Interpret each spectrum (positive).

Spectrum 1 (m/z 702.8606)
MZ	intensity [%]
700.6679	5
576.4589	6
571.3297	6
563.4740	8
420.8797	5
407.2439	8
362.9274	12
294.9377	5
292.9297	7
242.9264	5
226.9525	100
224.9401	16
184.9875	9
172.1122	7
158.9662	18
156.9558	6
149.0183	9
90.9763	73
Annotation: Likely salt cluster ion: C7H14O21P2Na9+. A better scan would help confirm this. Elutes at 21.0 min.

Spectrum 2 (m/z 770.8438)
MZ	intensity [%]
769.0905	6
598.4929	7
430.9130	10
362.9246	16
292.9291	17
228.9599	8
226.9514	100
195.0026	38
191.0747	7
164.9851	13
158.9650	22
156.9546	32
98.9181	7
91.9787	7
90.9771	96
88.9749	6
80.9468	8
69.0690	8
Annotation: Likely salt cluster ion: C8H15O23P2Na10+. A better scan would help confirm this. Elutes at 21.0 min.

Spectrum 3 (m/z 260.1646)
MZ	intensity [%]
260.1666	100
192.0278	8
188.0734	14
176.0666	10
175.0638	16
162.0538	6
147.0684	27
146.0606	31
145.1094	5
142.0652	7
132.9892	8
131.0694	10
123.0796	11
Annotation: Likely formula C16H21NO2 ([M+H]+, ion C16H22NO2+). A better scan would help confirm this. Elutes at 21.0 min.
Structure candidates for C16H21NO2 [M+H]+, most likely first: 2-heptyl-3-hydroxy-4(1H)-Quinolone, CCCCCCCc1nc2ccccc2c(O)c1O (47%); something else (53%)
Fragment ions: 260.1666: precursor; 175.0638: C10H9NO2+•; 147.0684: C9H9NO+•; 146.0606: C9H8NO+ loss of C7H14O; 142.0652: C10H8N+ loss of C6H14O2

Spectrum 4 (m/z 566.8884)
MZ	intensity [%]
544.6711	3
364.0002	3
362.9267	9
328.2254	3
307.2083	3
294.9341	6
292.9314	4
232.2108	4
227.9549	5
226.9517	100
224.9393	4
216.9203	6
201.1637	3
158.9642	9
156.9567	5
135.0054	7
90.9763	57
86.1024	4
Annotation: Likely inorganic or metal-containing ion. Elutes at 21.0 min.

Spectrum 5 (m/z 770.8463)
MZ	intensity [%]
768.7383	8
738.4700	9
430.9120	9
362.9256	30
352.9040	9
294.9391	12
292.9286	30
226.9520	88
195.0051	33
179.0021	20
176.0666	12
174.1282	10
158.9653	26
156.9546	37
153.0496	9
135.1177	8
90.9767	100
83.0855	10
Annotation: Likely salt cluster ion: C8H15O23P2Na10+. A better scan would help confirm this. Elutes at 21.1 min.

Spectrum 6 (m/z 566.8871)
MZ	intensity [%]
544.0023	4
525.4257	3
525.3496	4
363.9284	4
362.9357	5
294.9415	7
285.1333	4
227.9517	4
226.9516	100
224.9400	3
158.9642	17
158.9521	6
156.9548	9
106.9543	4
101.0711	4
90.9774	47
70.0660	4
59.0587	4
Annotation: Likely inorganic or metal-containing ion. Elutes at 21.1 min.

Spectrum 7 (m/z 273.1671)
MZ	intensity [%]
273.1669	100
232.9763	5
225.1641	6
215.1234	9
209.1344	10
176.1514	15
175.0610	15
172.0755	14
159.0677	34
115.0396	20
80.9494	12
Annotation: Neutral losses: CH4S to 225.1641. Formula: undetermined. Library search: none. Elutes at 21.1 min.

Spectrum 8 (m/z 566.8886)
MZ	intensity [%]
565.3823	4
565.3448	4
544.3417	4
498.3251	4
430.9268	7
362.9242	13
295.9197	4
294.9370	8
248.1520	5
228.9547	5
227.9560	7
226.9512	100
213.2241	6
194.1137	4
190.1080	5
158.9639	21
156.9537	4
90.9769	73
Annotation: Likely inorganic or metal-containing ion. Elutes at 21.1 min.

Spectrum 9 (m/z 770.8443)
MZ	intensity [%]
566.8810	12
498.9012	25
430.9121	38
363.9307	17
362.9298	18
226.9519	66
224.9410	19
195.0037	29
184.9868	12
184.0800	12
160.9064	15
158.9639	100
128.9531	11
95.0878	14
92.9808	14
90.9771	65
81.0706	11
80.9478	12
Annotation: Likely salt cluster ion: C8H15O23P2Na10+. A better scan would help confirm this. Elutes at 21.1 min.

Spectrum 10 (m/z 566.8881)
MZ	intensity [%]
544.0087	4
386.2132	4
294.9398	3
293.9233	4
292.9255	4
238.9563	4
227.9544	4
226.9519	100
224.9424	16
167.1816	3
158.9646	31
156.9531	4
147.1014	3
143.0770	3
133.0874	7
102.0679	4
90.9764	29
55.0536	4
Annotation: Likely inorganic or metal-containing ion. Elutes at 21.1 min.

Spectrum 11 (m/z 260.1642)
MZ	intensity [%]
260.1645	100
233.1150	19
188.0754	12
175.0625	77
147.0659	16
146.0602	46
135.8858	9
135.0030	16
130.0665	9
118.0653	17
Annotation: Tentatively 2-heptyl-3-hydroxy-4(1H)-Quinolone, CCCCCCCc1nc2ccccc2c(O)c1O or a related isomer (C16H21NO2, [M+H]+). Class: Quinolines and derivatives. Elutes at 21.1 min.
Structure candidates for C16H21NO2 [M+H]+, most likely first: 2-heptyl-3-hydroxy-4(1H)-Quinolone, CCCCCCCc1nc2ccccc2c(O)c1O (18%); something else (82%)
Fragment ions: 260.1645: precursor; 175.0625: C10H9NO2+•; 146.0602: C9H8NO+ loss of C7H14O; 118.0653: C8H8N+ loss of C8H14O2

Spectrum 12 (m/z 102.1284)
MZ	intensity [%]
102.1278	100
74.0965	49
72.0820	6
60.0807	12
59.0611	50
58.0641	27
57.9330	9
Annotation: Composition C6H16N+; not identified further. A better scan would help confirm this. Elutes at 21.1 min.

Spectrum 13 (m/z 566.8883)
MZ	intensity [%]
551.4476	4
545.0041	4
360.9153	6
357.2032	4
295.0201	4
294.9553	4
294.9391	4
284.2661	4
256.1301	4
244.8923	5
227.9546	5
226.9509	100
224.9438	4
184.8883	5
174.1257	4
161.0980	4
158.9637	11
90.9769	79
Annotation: Likely inorganic or metal-containing ion. Elutes at 21.1 min.

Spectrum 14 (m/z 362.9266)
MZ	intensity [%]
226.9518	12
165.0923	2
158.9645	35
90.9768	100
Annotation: Likely salt cluster ion: C5H5O10Na6+. Elutes at 21.1 min.

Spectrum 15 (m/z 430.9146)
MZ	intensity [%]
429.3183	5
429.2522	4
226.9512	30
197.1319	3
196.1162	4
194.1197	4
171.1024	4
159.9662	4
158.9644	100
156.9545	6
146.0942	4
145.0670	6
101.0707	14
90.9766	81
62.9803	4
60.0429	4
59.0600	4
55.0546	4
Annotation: Likely inorganic or metal-containing ion. Elutes at 21.1 min.

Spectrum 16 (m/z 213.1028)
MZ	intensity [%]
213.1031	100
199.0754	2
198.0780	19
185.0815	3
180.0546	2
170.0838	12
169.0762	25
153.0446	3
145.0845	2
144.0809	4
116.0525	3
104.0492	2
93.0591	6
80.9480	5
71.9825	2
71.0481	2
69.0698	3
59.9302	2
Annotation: [M+H]+ of C13H12N2O, probably Harmine, COc1ccc2c(c1)[nH]c1c(C)nccc12. Class: Harmala alkaloids. A better scan would help confirm this. Elutes at 21.2 min.
Structure candidates for C13H12N2O [M+H]+, most likely first: Harmine, COc1ccc2c(c1)[nH]c1c(C)nccc12 (82%); something else (18%)
Fragment ions: 213.1031: precursor; 170.0838: C11H10N2+•; 169.0762: C11H9N2+ loss of C2H4O; 144.0809: C10H10N+ loss of C3H3NO; 104.0492: C7H6N+ loss of C6H7NO; 69.0698: C5H9+ loss of C8H4N2O

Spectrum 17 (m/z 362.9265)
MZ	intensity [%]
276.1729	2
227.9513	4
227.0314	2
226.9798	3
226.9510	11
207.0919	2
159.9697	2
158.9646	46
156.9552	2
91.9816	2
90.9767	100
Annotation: Likely salt cluster ion: C5H5O10Na6+. Elutes at 21.2 min.

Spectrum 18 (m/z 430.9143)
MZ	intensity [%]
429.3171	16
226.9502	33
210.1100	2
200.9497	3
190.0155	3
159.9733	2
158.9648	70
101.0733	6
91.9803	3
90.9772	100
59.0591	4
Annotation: Likely salt cluster ion: C6H6O12Na7+. Elutes at 21.2 min.

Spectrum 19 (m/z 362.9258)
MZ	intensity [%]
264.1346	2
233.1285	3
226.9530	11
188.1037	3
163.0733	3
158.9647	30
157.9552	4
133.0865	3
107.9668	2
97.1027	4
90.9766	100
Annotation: Likely salt cluster ion: C5H5O10Na6+. Elutes at 21.2 min.

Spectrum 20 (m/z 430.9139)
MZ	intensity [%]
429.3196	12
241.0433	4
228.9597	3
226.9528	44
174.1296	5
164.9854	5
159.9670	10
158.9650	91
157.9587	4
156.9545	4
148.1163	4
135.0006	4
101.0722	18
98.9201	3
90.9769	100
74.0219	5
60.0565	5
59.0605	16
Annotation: Likely salt cluster ion: C6H6O12Na7+. Elutes at 21.2 min.

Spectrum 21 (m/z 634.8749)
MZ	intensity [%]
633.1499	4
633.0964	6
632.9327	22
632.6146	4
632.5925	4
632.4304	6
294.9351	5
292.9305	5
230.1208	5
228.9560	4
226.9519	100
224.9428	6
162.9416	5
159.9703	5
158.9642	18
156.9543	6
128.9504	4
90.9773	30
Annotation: Likely inorganic or metal-containing ion. Elutes at 21.2 min.

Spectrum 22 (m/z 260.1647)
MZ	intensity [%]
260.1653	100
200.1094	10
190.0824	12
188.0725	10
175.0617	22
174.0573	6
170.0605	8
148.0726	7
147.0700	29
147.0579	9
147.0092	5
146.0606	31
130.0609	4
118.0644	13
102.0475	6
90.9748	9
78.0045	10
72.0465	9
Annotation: [M+H]+ of C16H21NO2; best candidate, uncertain: 2-heptyl-3-hydroxy-4(1H)-Quinolone, CCCCCCCc1nc2ccccc2c(O)c1O. Elutes at 21.2 min.

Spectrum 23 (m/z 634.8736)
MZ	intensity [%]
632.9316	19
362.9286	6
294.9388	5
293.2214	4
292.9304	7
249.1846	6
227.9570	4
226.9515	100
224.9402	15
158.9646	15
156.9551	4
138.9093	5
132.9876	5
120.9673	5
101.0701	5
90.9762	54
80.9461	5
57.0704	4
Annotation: Likely inorganic or metal-containing ion. Elutes at 21.2 min.

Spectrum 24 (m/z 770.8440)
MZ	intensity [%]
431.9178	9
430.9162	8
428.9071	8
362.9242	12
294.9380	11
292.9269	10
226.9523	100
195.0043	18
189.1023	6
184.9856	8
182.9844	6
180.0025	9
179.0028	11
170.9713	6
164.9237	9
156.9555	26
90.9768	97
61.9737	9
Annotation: Likely salt cluster ion: C8H15O23P2Na10+. Elutes at 21.2 min.

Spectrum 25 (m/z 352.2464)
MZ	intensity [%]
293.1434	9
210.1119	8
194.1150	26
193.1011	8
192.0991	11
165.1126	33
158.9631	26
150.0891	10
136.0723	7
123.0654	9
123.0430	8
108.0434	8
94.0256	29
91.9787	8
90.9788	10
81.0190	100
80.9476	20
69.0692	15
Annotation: Likely formula C18H35NO4 ([M+Na]+, ion C18H35NNaO4+). Elutes at 21.2 min.
Structure candidates for C18H35NO4 [M+Na]+, most likely first: CCCCCCCCC1OOC(CCCCCCCC(N)=O)O1 (in silico) (19%); something else (81%)
Fragment ions: 194.1150: C9H17NNaO2+ loss of C9H18O2; 192.0991: C9H15NNaO2+ loss of C9H20O2; 165.1126: C7H17O4+ loss of C11H18NNa; 150.0891: C7H13NNaO+; 123.0654: C4H11O4+; 94.0256: C3H5NNaO+; 81.0190: CH5O4+; 69.0692: C5H9+

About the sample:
Sample origin: Pseudomonas aeruginosa
Mass spectrometer: timsTOF Pro
Sample: method: reversed-phase C18 LC-MS, ESI positive, timsTOF Pro; medium: LB medium; strain: isolate F1864; extract: methanol; material: bacterial cell pellet; time: grown to OD600 about 2
Dataset: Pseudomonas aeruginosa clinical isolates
Keywords: Pseudomonas aeruginosa
